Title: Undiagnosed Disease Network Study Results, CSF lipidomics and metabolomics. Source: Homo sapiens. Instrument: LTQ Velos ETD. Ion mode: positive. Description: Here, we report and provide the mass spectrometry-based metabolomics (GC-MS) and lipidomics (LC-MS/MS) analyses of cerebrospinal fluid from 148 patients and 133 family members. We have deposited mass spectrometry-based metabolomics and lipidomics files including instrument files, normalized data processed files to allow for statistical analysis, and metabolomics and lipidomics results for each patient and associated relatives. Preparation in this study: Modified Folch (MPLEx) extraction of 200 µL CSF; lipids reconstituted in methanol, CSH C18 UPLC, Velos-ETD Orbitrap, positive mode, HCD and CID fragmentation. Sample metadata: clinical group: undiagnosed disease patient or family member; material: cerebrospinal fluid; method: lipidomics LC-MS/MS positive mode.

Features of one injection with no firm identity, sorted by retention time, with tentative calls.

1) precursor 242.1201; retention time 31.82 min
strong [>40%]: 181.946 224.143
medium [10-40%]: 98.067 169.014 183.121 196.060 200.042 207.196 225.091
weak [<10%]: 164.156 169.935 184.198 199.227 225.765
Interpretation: Ion formula probably C12H20NO2S+. This scan alone may not settle the call. Some main peaks are unassigned, so the spectrum may be mixed.

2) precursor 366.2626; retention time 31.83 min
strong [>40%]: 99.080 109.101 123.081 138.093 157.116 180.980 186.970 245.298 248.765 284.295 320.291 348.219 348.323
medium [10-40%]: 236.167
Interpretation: Ion formula probably C21H36NO4+. This scan alone may not settle the call.

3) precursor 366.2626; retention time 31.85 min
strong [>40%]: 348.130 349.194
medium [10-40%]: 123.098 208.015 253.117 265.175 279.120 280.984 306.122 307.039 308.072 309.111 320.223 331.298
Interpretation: Ion formula probably C21H36NO4+. Some main peaks are unassigned, so the spectrum may be mixed.

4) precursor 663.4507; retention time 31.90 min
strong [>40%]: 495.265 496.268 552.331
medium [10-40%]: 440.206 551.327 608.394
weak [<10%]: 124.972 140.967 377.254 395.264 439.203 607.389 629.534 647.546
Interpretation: Composition C42H64O4P+; not identified further.

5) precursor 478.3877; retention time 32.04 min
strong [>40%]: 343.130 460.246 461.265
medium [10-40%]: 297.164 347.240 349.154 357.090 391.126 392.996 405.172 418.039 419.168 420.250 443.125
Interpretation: Ion formula probably C29H52NO4+. Some main peaks are unassigned, so the spectrum may be mixed.

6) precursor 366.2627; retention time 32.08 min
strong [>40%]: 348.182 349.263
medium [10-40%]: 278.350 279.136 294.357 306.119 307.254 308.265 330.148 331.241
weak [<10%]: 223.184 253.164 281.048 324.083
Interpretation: Ion formula probably C21H36NO4+. Some main peaks are unassigned, so the spectrum may be mixed.

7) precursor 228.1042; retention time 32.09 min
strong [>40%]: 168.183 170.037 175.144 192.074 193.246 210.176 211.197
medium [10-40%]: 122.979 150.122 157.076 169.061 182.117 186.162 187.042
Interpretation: Unknown.

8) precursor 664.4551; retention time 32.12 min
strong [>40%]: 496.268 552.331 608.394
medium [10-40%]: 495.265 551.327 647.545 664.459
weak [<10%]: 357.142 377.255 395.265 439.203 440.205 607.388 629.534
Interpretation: Mass differences fit C4H8 to 608.394. Formula candidates: C41H62NO6+ (65% of fragment height).

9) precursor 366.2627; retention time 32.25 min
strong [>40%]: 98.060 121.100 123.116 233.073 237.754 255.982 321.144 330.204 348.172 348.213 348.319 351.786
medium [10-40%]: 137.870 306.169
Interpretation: Ion formula probably C21H36NO4+.

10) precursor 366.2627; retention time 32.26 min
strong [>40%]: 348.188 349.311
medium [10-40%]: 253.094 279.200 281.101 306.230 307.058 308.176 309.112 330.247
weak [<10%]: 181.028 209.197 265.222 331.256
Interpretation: Ion formula probably C21H36NO4+. This scan alone may not settle the call. Some main peaks are unassigned, so the spectrum may be mixed.

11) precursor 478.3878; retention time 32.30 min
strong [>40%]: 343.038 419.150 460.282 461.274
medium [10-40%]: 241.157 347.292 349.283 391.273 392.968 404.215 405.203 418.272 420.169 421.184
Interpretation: Ion formula probably C29H52NO4+. Some main peaks are unassigned, so the spectrum may be mixed.

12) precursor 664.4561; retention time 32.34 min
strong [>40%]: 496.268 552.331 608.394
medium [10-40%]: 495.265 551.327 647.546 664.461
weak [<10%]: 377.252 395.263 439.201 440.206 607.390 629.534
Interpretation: Mass differences fit C4H8 to 608.394. Formula candidates: C41H62NO6+ (55% of fragment height).

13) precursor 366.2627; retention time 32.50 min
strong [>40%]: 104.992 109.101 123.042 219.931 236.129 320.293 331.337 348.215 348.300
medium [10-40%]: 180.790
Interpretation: Ion formula probably C21H36NO4+.

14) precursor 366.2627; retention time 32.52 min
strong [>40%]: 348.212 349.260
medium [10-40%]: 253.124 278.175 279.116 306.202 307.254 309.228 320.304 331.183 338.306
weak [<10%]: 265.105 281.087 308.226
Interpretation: Ion formula probably C21H36NO4+. Some main peaks are unassigned, so the spectrum may be mixed.

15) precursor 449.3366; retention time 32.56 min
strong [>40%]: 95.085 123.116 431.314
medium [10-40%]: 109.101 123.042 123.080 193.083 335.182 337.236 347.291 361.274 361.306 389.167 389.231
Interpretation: By mass alone: 123.116 C9H15+, 123.080 C8H11O+, 109.101 C8H13+, 95.085 C7H11+.

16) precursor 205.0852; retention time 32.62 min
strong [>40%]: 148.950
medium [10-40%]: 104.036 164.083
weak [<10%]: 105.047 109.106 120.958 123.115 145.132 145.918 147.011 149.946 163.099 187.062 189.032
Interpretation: Ion formula probably C12H13O3+. This scan alone may not settle the call. Some main peaks are unassigned, so the spectrum may be mixed.

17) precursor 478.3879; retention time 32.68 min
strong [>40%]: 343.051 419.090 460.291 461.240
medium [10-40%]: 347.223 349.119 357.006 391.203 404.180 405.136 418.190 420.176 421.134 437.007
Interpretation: Ion formula probably C29H52NO4+. This scan alone may not settle the call. Some main peaks are unassigned, so the spectrum may be mixed.

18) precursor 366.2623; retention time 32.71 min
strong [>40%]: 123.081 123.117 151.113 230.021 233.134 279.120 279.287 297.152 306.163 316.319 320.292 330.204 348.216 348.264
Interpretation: Ion formula probably C21H36NO4+. This scan alone may not settle the call.

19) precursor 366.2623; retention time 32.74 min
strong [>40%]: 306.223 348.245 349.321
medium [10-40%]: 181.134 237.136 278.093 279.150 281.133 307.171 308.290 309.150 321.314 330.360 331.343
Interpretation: Ion formula probably C21H36NO4+. Some main peaks are unassigned, so the spectrum may be mixed.

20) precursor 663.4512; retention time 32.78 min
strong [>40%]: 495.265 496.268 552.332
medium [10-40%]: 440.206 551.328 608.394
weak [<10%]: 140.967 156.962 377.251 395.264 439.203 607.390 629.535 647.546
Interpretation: Composition C42H64O4P+; not identified further.

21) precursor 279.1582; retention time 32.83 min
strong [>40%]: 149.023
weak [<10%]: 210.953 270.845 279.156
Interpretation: Ion C16H23O4+, likely [M+H]+ of C16H22O4; structure open. Likely class: Benzene and substituted derivatives. (p = 0.78).
Chance of each structure for C16H22O4 [M+H]+: Dibutyl phthalate, CCCCOC(=O)c1ccccc1C(=O)OCCCC: 0.30; Diisobutyl phthalate, CC(C)COC(=O)c1ccccc1C(=O)OCC(C)C: 0.05; Octyl hydrogen phthalate, CCCCCCCCOC(=O)c1ccccc1C(=O)O: 0.05; none of these: 0.60
Annotated peaks: 149.023: C8H5O3+; 279.156: C16H23O4+ (precursor)

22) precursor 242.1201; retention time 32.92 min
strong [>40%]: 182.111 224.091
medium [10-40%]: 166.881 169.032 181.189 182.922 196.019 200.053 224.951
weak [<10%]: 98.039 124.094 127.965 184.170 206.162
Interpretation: Ion formula probably C12H20NO2S+. Some main peaks are unassigned, so the spectrum may be mixed.

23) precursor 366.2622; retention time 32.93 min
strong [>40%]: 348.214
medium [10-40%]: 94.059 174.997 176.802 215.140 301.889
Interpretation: Ion formula probably C21H36NO4+. This scan alone may not settle the call.

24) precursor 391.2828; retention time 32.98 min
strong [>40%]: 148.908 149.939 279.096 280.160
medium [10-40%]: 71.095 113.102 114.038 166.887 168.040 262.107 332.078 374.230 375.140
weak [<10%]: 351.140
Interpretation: Ion formula probably C24H39O4+. Some main peaks are unassigned, so the spectrum may be mixed.

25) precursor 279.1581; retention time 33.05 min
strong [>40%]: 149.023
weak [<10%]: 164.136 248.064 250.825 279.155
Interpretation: Ion C16H23O4+, likely [M+H]+ of C16H22O4; structure open. Likely class: Benzene and substituted derivatives. (p = 0.82).
Chance of each structure for C16H22O4 [M+H]+: Dibutyl phthalate, CCCCOC(=O)c1ccccc1C(=O)OCCCC: 0.30; Octyl hydrogen phthalate, CCCCCCCCOC(=O)c1ccccc1C(=O)O: 0.05; Diisobutyl phthalate, CC(C)COC(=O)c1ccccc1C(=O)OCC(C)C: 0.05; none of these: 0.60
Annotated peaks: 149.023: C8H5O3+

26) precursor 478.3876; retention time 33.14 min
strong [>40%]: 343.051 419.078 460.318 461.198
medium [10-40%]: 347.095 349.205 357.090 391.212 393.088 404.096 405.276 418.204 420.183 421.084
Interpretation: Ion formula probably C29H52NO4+. Some main peaks are unassigned, so the spectrum may be mixed.

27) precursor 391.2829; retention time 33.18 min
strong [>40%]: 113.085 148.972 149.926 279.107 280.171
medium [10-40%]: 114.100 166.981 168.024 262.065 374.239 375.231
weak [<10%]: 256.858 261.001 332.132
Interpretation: Ion formula probably C24H39O4+. This scan alone may not settle the call. Some main peaks are unassigned, so the spectrum may be mixed.

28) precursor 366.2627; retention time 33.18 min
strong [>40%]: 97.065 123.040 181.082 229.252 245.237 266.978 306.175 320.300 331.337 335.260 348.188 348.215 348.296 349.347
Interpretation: Ion formula probably C21H36NO4+. This scan alone may not settle the call.

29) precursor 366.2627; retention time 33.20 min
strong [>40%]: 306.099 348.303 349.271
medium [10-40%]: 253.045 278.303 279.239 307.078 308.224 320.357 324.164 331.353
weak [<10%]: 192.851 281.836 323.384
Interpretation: Ion formula probably C21H36NO4+. Some main peaks are unassigned, so the spectrum may be mixed.
